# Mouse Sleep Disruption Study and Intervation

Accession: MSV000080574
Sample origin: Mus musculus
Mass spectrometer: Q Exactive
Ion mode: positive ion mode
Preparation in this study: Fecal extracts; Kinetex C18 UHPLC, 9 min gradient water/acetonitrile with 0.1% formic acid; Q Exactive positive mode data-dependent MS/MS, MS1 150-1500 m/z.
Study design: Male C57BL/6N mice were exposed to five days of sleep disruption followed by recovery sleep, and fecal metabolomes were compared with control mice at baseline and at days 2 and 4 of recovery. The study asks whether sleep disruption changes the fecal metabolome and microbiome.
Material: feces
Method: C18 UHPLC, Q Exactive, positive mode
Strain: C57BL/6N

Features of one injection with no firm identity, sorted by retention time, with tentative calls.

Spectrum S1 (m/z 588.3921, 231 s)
strong (>30%): 59.0496 [C3H7O+] 131.0703 [C6H11O3+] 355.2621 [C24H35O2+]
medium (5-30%): 86.0965 103.0755 [C5H11O2+] 117.0908 [C6H13O2+] 132.0737 140.0682 218.1536 [C14H20NO+] 356.2653 373.2743 [C24H37O3+]
weak (<5%): 70.0654 81.0701 [C6H9+] 85.0284 89.0597 95.0854 107.0858 116.0704 189.1119 340.7024 374.2789 447.3468
Result: Tentative composition C34H54NO7+. The call may need more than this one scan.

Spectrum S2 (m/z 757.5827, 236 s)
strong (>30%): 72.0811 [C4H10N+] 344.2584 [C22H34NO2+] 361.2849 [C22H37N2O2+] 379.2955 [C22H39N2O3+]
medium (5-30%): 81.0700 [C6H9+] 147.0805 [C10H11O+] 175.0753 [C11H11O2+] 245.1896 [C17H25O+] 273.1842 [C18H25O2+] 290.2111 [C18H28NO2+] 345.2616 362.2890 380.2990
weak (<5%): 67.0545 70.0655 109.1011 123.1166 151.0752 [C9H11O2+] 163.0749 203.1066 227.1793 [C17H23+] 255.1739 [C18H23O+]
Result: Tentative composition C44H77N4O6+.

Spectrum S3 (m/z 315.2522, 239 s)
strong (>30%): 67.0546 [C5H7+] 81.0700 [C6H9+] 95.0856 [C7H11+] 149.0598 279.2315 [C18H31O2+ loss of 2 H2O]
medium (5-30%): 69.0702 [C5H9+] 85.1013 [C6H13+] 93.0700 [C7H9+] 105.0335 [C7H5O+] 107.0855 [C8H11+] 109.1013 [C8H13+] 113.0961 [C7H13O+] 121.1011 [C9H13+] 123.1168 [C9H15+] 133.1010 [C10H13+] 135.1169 [C10H15+] 137.1322 [C10H17+] 149.1326 [C11H17+] 150.0631 173.1324 [C13H17+] 261.2211 [C18H29O+ loss of 3 H2O] 280.2347
Result: Likely formula C18H34O4 ([M+H]+, ion C18H35O4+).

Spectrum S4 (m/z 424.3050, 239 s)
strong (>30%): 335.2365 [C24H31O+ loss of H11NO4] 353.2474 [C24H33O2+ loss of H9NO3] 371.2581 [C24H35O3+ loss of 2 H2O + NH3]
medium (5-30%): 95.0854 [C7H11+] 145.1011 [C11H13+] 197.1323 [C15H17+] 199.1481 [C15H19+] 213.1635 [C16H21+] 227.1433 [C16H19O+] 235.1481 243.1375 245.1536 253.1589 271.1690 307.2410 [C23H31+] 317.2263 336.2399 354.2507 372.2617 389.2690 [C24H37O4+ loss of H2O + NH3] 390.2718 407.2811 [C24H39O5+ loss of NH3]
Result: [M+NH4]+ of C24H38O5; best candidate, uncertain: 7-Ketodeoxycholic acid, CC(CCC(=O)O)C1CCC2C3C(=O)CC4CC(O)CCC4(C)C3CC(O)C12C.
Candidates for C24H38O5 [M+NH4]+, with the chance of each: 7-Ketodeoxycholic acid, CC(CCC(=O)O)C1CCC2C3C(=O)CC4CC(O)CCC4(C)C3CC(O)C12C (0.66) | other (0.34)

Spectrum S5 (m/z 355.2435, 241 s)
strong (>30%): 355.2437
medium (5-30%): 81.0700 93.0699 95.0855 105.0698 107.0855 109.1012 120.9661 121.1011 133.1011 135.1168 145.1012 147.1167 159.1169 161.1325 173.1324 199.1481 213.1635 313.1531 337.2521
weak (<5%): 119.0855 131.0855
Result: Low-mass fragments fit 173.1324 C13H17+, 161.1325 C12H17+, 159.1169 C12H15+, 147.1167 C11H15+, 145.1012 C11H13+, 135.1168 C10H15+, 133.1011 C10H13+, 131.0855 C10H11+, 121.1011 C9H13+, 119.0855 C9H11+, 109.1012 C8H13+, 107.0855 C8H11+, 105.0698 C8H9+, 95.0855 C7H11+, 93.0699 C7H9+, 81.0700 C6H9+. No formula scored well. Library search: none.

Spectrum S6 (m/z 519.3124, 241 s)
strong (>30%): 447.2927 519.3121 [C24H48NaO10+ (precursor)]
medium (5-30%): 81.0700 [C6H9+] 93.0697 [C7H9+] 95.0853 [C7H11+] 109.0650 [C7H9O+] 140.0677 305.2469 [C18H34NaO2+] 369.2780 448.2957
weak (<5%): 67.0545 69.0701 86.0962 95.0489 105.0696 107.0850 121.1012 147.1165 159.1168 163.0754 209.1881 447.3447
Result: Likely formula C24H48O10 ([M+Na]+, ion C24H48NaO10+). This ion alone may not settle the call.

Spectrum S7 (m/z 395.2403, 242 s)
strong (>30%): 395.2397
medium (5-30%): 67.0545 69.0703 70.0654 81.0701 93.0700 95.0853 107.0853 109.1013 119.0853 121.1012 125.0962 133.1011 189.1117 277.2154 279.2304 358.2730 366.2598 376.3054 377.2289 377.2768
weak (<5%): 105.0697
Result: Neutral losses: H2O to 377.2289. Low-mass fragments fit 133.1011 C10H13+, 121.1012 C9H13+, 119.0853 C9H11+, 109.1013 C8H13+, 107.0853 C8H11+, 105.0697 C8H9+, 95.0853 C7H11+, 93.0700 C7H9+, 81.0701 C6H9+, 70.0654 C4H8N+, 69.0703 C5H9+, 67.0545 C5H7+. Possible markers: 70.0654 (proline immonium). No formula scored well. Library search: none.

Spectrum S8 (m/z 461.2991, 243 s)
strong (>30%): 84.0809 [C5H10N+] 130.0864 [C6H12NO2+] 274.1433 [C16H20NO3+] 337.1752 [C17H25N2O5+] 393.2383 [C21H33N2O5+ loss of C5H8] 461.2967 [C26H41N2O5+ (precursor)]
medium (5-30%): 69.0702 [C5H9+] 81.0699 [C6H9+] 95.0857 [C7H11+] 116.0705 [C5H10NO2+] 120.0806 [C8H10N+] 128.0708 [C6H10NO2+] 133.0648 [C9H9O+] 183.1856 [C11H23N2+] 208.0968 [C11H14NO3+] 255.1700 [C13H23N2O3+] 275.1465 291.1699 [C16H23N2O3+] 338.1794 375.2289 394.2408 405.2404 [C22H33N2O5+ loss of C4H8]
Result: Likely formula C26H40N2O5 ([M+H]+, ion C26H41N2O5+).

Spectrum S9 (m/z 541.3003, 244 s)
strong (>30%): 116.0706 [C5H10NO2+] 138.0913 [C8H12NO+] 251.1752 [C14H23N2O2+] 279.1701 [C15H23N2O3+]
medium (5-30%): 59.0496 [C3H7O+] 70.0654 [C4H8N+] 120.0807 [C8H10N+] 122.0596 [C7H8NO+] 131.0703 [C6H11O3+] 139.0945 140.1070 [C8H14NO+] 207.1490 [C12H19N2O+] 235.1434 [C13H19N2O2+] 252.1784 263.1383 [C14H19N2O3+] 280.1732 426.2378 [C24H32N3O4+] 427.2421 541.2995 [C29H41N4O6+ (precursor)]
weak (<5%): 279.1996 313.1535 382.2122
Result: Likely formula C29H40N4O6 ([M+H]+, ion C29H41N4O6+).

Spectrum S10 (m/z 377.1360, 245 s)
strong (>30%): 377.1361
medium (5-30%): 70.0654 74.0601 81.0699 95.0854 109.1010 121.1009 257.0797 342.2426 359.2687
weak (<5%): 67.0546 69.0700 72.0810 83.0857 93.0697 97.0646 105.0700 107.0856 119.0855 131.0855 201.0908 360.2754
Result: Low-mass fragments fit 131.0855 C10H11+, 121.1009 C9H13+, 119.0855 C9H11+, 109.1010 C8H13+, 107.0856 C8H11+, 105.0700 C8H9+, 95.0854 C7H11+, 93.0697 C7H9+, 83.0857 C6H11+, 81.0699 C6H9+, 74.0601 C3H8NO+, 72.0810 C4H10N+, 70.0654 C4H8N+, 69.0700 C5H9+, 67.0546 C5H7+. Possible markers: 70.0654 (proline immonium). No formula scored well. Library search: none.

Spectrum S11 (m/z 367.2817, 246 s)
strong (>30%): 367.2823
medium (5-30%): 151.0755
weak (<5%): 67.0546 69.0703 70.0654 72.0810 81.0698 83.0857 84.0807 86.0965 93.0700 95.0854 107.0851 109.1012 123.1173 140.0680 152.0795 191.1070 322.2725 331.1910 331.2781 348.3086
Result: Low-mass fragments fit 123.1173 C9H15+, 109.1012 C8H13+, 107.0851 C8H11+, 95.0854 C7H11+, 93.0700 C7H9+, 86.0965 C5H12N+, 84.0807 C5H10N+, 83.0857 C6H11+, 81.0698 C6H9+, 72.0810 C4H10N+, 70.0654 C4H8N+, 69.0703 C5H9+, 67.0546 C5H7+. No formula scored well. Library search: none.

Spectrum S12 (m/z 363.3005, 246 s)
strong (>30%): 57.0703 [C4H9+] 70.0654 [C4H8N+] 72.0810 [C4H10N+] 166.0867 [C9H12NO2+] 167.0702 208.0974 346.2741 [C22H36NO2+ loss of NH3] 363.3010 [C22H39N2O2+ (precursor)]
medium (5-30%): 60.0448 [C2H6NO+] 67.0546 [C5H7+] 81.0700 [C6H9+] 93.0700 [C7H9+] 95.0858 [C7H11+] 97.0284 [C5H5O2+] 107.0854 [C8H11+] 119.0854 [C9H11+] 121.1011 [C9H13+] 133.1011 [C10H13+] 149.0233 257.1893 346.2025 347.2762
Result: Tentative composition C22H39N2O2+.

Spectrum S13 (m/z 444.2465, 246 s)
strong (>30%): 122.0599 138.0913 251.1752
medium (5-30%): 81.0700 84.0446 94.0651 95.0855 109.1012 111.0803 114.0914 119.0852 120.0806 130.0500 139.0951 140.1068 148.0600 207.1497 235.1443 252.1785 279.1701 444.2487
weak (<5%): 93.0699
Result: Low-mass fragments fit 130.0500 C5H8NO3+, 120.0806 C8H10N+, 119.0852 C9H11+, 109.1012 C8H13+, 95.0855 C7H11+, 94.0651 C6H8N+, 84.0446 C4H6NO+, 81.0700 C6H9+. No formula scored well. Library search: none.

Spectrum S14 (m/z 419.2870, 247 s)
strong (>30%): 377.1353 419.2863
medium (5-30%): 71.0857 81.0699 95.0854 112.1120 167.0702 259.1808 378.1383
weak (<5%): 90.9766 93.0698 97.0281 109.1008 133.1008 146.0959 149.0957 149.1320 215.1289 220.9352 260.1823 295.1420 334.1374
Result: Tentative composition C22H40N2NaO4+. This ion alone may not settle the call.

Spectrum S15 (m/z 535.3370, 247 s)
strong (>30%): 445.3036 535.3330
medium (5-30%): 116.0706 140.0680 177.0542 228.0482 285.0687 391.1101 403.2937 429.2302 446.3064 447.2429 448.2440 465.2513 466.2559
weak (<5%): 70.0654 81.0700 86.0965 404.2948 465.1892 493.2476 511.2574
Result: Neutral losses: C5H8O4 to 403.2937. Low-mass fragments fit 116.0706 C5H10NO2+. No formula scored well. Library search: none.

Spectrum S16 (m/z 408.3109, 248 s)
strong (>30%): 355.2631 [C24H35O2+ loss of 2 H2O + NH3] 356.2662
medium (5-30%): 81.0700 [C6H9+] 95.0855 [C7H11+] 107.0854 [C8H11+] 109.1011 [C8H13+] 121.1012 [C9H13+] 133.1008 [C10H13+] 145.1011 [C11H13+] 147.1166 [C11H15+] 159.1167 [C12H15+] 175.1115 [C12H15O+] 213.1633 [C16H21+] 335.2357 346.1988 353.2473 354.2492 362.3027 [C23H40NO2+ loss of CH2O2] 371.2570 373.2739 [C24H37O3+ loss of H2O + NH3] 374.2774 408.3111 [C24H42NO4+ (precursor)]
Result: Likely formula C24H38O4 ([M+NH4]+, ion C24H42NO4+). Class: Steroids and steroid derivatives.
Candidates for C24H38O4 [M+NH4]+, with the chance of each: Apocholic acid, CC(CCC(=O)O)C1CCC2=C3CCC4CC(O)CCC4(C)C3CC(O)C21C (0.27) | 7alpha-hydroxy-3-oxo-5beta-cholan-24-oate, CC(CCC(=O)O)C1CCC2C3C(O)CC4CC(=O)CCC4(C)C3CCC12C (0.16) | other (0.57)

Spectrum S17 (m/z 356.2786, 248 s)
strong (>30%): 179.0338 310.2733 [C19H36NO2+ loss of CH2O2] 356.2780 [C20H38NO4+ (precursor)]
medium (5-30%): 67.0545 [C5H7+] 74.0239 [C2H4NO2+] 81.0701 [C6H9+] 90.9765 93.0701 [C7H9+] 95.0856 [C7H11+] 105.0700 [C8H9+] 107.0856 [C8H11+] 109.1014 [C8H13+] 119.0856 [C9H11+] 121.1014 [C9H13+] 159.1169 [C12H15+] 161.1328 [C12H17+] 180.0364 197.0437 213.1633 292.2627 [C19H34NO+ loss of CH2O2 + H2O] 299.0905 311.2766
Result: Likely formula C20H37NO4 ([M+H]+, ion C20H38NO4+).
Candidates for C20H37NO4 [M+H]+, with the chance of each: 18-(carboxymethylamino)octadec-9-enoic acid, O=C(O)CCCCCCCC=CCCCCCCCCNCC(=O)O (0.06) | NC(CCCCCCCCC=CCCCCCCCC(=O)O)C(=O)O (in silico) (0.06) | other (0.88)

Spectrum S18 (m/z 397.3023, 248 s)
strong (>30%): 70.0654 [C4H8N+] 361.2850 [C22H37N2O2+ loss of 2 H2O] 379.2942 [C22H39N2O3+ loss of H2O] 397.3031 [C22H41N2O4+ (precursor)]
medium (5-30%): 67.0546 [C5H7+] 69.0702 [C5H9+] 74.0604 [C3H8NO+] 81.0699 [C6H9+] 86.0600 [C4H8NO+] 86.0964 [C5H12N+] 87.0916 [C4H11N2+] 93.0697 [C7H9+] 95.0854 [C7H11+] 109.1013 [C8H13+] 119.0855 [C9H11+] 121.1012 [C9H13+] 133.1012 [C10H13+] 221.0815 239.0910 279.2310 [C18H31O2+] 332.2581 [C21H34NO2+ loss of CH7NO2] 380.2990
Result: Tentative composition C22H41N2O4+.

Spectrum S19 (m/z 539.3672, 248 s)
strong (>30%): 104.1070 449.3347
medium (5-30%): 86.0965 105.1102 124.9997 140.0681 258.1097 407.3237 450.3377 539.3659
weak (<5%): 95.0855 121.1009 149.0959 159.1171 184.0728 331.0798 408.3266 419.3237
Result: Neutral losses: C5H8O4 to 407.3237. Low-mass fragments fit 104.1070 C5H14NO+, 86.0965 C5H12N+. Possible markers: 104.1070 (choline). No formula scored well. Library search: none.

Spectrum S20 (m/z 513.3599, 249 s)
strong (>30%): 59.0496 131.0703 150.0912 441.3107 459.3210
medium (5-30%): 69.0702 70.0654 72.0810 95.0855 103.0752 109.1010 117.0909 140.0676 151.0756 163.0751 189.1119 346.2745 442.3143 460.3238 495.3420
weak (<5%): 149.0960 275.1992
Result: Low-mass fragments fit 109.1010 C8H13+, 95.0855 C7H11+, 72.0810 C4H10N+, 70.0654 C4H8N+, 69.0702 C5H9+, 59.0496 C3H7O+. No formula scored well. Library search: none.

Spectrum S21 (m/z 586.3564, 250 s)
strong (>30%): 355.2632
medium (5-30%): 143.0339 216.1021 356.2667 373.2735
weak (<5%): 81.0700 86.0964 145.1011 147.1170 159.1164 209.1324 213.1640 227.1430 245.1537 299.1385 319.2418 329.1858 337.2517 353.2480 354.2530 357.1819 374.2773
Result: Likely formula C30H48O10 ([M+NH4]+, ion C30H52NO10+). Much of the strong signal is not assigned to this ion.

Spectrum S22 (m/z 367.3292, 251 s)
strong (>30%): 72.0811 [C4H10N+] 332.2941 [C22H38NO+ loss of H2O + NH3] 349.3214 [C22H41N2O+ loss of H2O]
medium (5-30%): 67.0546 [C5H7+] 69.0703 [C5H9+] 70.0654 [C4H8N+] 81.0701 [C6H9+] 89.1073 [C4H13N2+] 93.0698 [C7H9+] 95.0856 [C7H11+] 107.0855 [C8H11+] 109.1011 [C8H13+] 121.1010 [C9H13+] 133.1013 [C10H13+] 151.0750 [C9H11O2+] 322.2754 [C20H36NO2+ loss of C2H7N] 333.2974 350.3283 367.3330 [C22H43N2O2+ (precursor)]
weak (<5%): 79.0544 131.0857 135.1167
Result: Tentatively the lipid FA 18:2;O amide of putrescine (C22H42N2O2, [M+H]+).
